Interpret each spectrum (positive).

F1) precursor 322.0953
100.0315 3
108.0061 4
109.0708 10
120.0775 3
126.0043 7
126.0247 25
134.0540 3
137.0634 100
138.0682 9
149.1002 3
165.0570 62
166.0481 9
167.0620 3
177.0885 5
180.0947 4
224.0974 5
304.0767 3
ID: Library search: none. No formula scored well. RT = 101 s

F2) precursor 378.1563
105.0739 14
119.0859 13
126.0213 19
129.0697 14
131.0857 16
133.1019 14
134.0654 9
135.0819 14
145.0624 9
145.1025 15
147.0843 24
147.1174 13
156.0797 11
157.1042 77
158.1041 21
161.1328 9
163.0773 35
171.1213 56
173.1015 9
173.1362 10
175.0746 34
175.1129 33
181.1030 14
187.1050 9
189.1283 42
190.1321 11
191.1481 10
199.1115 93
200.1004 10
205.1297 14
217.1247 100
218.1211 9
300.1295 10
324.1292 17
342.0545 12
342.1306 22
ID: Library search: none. No formula scored well. Fragments with one fitting formula: 161.1328 C12H17+, 147.1174 C11H15+, 133.1019 C10H13+, 131.0857 C10H11+, 129.0697 C10H9+, 119.0859 C9H11+. RT = 134 s

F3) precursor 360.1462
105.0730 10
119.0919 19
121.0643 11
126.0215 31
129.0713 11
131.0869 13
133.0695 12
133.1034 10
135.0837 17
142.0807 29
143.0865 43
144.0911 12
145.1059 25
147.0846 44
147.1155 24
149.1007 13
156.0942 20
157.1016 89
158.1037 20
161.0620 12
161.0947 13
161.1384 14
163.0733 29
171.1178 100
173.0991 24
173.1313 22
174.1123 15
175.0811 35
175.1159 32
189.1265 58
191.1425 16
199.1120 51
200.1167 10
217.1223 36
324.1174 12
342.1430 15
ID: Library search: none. Tentative formulas, best first: C16H26NO6S+ (79% of fragment height). Fragments with one fitting formula: 171.1178 C13H15+, 161.1384 C6H17N4O+, 157.1016 C12H13+, 143.0865 C11H11+. RT = 135 s

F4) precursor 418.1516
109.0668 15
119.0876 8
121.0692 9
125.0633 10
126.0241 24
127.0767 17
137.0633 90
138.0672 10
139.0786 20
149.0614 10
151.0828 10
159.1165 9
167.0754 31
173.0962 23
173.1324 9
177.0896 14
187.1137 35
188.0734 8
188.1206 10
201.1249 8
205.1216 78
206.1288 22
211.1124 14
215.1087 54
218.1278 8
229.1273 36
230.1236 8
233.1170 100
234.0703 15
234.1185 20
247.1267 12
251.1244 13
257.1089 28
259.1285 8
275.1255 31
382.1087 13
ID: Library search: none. No formula scored well. Fragments with one fitting formula: 173.1324 C13H17+, 159.1165 C12H15+. RT = 181 s

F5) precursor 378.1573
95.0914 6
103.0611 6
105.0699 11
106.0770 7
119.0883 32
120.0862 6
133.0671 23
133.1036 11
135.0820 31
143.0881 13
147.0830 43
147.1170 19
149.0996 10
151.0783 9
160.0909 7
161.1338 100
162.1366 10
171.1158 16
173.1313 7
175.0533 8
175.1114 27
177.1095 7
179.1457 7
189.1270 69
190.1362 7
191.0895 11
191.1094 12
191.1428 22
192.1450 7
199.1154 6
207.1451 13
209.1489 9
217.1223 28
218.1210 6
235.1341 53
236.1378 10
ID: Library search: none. No formula scored well. Fragments with one fitting formula: 147.1170 C11H15+, 105.0699 C8H9+. RT = 182 s

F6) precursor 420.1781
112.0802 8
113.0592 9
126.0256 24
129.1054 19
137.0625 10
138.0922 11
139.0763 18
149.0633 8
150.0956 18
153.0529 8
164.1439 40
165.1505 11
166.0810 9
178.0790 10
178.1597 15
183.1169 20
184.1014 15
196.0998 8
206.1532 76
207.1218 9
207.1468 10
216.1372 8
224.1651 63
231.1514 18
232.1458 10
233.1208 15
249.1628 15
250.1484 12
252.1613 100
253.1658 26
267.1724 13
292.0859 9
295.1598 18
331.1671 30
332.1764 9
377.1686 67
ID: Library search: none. No formula scored well. Fragments with one fitting formula: 164.1439 C11H18N+, 139.0763 C8H11O2+, 138.0922 C8H12NO+. RT = 190 s

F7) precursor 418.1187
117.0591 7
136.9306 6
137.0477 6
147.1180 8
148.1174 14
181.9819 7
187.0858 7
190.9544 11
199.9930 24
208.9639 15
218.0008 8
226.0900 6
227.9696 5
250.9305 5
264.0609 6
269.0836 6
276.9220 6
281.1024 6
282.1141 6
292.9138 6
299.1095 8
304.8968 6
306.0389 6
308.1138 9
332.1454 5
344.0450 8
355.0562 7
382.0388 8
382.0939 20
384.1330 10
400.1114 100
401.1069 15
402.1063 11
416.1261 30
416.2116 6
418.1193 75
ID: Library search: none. No formula scored well. RT = 220 s

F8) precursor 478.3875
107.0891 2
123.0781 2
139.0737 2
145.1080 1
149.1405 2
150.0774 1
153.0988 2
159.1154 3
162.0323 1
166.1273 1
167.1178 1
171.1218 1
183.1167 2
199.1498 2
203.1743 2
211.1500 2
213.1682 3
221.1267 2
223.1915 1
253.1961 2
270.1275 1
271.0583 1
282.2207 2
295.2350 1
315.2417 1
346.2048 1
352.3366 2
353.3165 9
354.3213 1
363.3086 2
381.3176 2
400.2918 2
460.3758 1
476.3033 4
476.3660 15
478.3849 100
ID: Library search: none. No formula scored well. Fragments with one fitting formula: 149.1405 C5H17N4O+. RT = 266 s

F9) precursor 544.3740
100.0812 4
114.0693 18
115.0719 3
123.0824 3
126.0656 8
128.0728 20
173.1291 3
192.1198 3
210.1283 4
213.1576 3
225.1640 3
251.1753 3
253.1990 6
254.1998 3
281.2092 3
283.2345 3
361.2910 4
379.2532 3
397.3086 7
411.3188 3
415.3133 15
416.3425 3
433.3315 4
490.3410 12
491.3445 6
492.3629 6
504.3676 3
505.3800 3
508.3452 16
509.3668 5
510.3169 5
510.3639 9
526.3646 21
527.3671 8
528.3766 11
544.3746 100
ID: The ion is C31H50N3O5+. A better scan would help confirm this. RT = 269 s

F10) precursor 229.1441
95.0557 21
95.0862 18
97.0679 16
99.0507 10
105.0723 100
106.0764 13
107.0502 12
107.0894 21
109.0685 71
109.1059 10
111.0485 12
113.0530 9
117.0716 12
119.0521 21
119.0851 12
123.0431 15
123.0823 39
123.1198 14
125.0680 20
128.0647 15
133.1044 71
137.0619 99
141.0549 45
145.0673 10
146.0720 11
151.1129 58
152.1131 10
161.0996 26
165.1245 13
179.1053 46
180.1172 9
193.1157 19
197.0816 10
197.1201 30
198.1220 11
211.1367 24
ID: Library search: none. No formula scored well. Fragments with one fitting formula: 95.0862 C7H11+. RT = 270 s

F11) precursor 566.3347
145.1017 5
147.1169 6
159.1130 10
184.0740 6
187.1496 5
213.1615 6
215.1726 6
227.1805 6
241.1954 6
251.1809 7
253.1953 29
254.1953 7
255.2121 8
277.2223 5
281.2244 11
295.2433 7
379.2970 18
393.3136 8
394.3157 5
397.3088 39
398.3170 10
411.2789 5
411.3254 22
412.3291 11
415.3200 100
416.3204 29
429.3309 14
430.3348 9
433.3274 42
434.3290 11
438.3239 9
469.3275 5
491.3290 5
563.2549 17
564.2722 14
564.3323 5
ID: Tentative composition C27H52NO9S+. Another ion of the same compound would help confirm this. RT = 275 s

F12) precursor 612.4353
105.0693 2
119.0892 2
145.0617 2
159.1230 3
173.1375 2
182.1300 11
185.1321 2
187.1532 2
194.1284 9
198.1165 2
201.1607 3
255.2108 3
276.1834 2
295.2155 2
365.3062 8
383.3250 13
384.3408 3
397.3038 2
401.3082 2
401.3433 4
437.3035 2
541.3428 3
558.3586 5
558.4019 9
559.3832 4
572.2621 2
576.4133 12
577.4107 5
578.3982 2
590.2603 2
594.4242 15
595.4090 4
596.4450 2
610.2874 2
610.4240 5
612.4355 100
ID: Tentative composition C36H58N3O5+. RT = 311 s.
Peaks: 105.0693: C8H9+; 145.0617: C5H9N2O3+; 185.1321: C14H17+; 194.1284: C10H16N3O+; 201.1607: C10H21N2O2+; 255.2108: C19H27+; 276.1834: C16H24N2O2+•; 295.2155: C20H27N2+; 365.3062: C23H41O3+; 383.3250: C22H43N2O3+; 384.3408: C27H44O+•; 397.3038: C22H41N2O4+; 401.3082: C29H39N+•; 401.3433: C27H45O2+; 576.4133: C36H54N3O3+ (2 H2O lost); 578.3982: C35H52N3O4+ (CH6O lost); 594.4242: C36H56N3O4+ (H2O lost); 595.4090: C36H55N2O5+ (NH3 lost); 612.4355: C36H58N3O5+ precursor

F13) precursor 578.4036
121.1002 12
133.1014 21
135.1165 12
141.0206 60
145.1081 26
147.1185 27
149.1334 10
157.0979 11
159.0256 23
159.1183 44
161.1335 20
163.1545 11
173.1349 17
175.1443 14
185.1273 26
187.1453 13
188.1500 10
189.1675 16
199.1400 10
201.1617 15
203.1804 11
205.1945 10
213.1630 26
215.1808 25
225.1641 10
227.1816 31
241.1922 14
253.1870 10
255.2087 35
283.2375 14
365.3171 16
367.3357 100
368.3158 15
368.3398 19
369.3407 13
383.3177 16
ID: Tentative composition C33H56NO7+. RT = 317 s.
Peaks: 121.1002: C9H13+; 133.1014: C10H13+; 135.1165: C10H15+; 149.1334: C11H17+; 161.1335: C12H17+; 203.1804: C15H23+; 205.1945: C15H25+; 213.1630: C16H21+; 215.1808: C16H23+; 225.1641: C17H21+; 255.2087: C19H27+; 365.3171: C27H41+; 367.3357: C27H43+; 368.3158: C22H42NO3+

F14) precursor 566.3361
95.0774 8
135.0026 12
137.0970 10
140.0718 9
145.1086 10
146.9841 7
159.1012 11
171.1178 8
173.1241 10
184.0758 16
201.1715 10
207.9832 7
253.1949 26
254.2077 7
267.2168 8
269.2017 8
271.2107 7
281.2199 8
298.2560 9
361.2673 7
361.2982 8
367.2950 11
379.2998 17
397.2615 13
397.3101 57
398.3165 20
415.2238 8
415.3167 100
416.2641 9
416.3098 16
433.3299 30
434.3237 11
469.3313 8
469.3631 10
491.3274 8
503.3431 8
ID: Tentative composition C27H52NO9S+. Another ion of the same compound would help confirm this. RT = 337 s.
Peaks: 137.0970: C9H13O+; 159.1012: C8H15O3+; 171.1178: C13H15+; 184.0758: C12H10NO+; 253.1949: C19H25+; 271.2107: C16H31OS+; 298.2560: C18H36NS+; 379.2998: C24H43OS+ (C3H9NO8 lost); 397.2615: C19H41O6S+ (C8H11NO3 lost); 397.3101: C24H45O2S+ (C3H7NO7 lost)

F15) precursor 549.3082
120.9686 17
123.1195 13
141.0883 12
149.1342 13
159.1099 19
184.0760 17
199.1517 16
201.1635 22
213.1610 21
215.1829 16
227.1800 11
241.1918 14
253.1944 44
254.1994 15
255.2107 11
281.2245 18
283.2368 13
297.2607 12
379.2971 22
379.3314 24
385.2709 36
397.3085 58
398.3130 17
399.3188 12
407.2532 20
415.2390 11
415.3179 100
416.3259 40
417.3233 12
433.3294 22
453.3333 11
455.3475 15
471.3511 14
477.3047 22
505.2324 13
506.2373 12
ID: Ion C27H49O9S+, likely [M+H]+ of C27H48O9S; structure open. Much of the strong signal is not assigned to this ion. RT = 342 s

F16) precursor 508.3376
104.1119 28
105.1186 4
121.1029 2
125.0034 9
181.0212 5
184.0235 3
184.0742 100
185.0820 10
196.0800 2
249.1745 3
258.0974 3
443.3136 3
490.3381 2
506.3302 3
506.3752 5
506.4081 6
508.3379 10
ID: Tentatively the lipid LPC 17:1 (C25H50NO7P, [M+H]+). RT = 350 s.
Peaks: 185.0820: C9H13O4+; 508.3379: C25H51NO7P+ precursor

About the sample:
Source given for the study: animalia
Instrument: maXis
Preparation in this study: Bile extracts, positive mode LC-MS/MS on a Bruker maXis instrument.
Method: positive mode LC-MS/MS, maXis
Material: bile
Project: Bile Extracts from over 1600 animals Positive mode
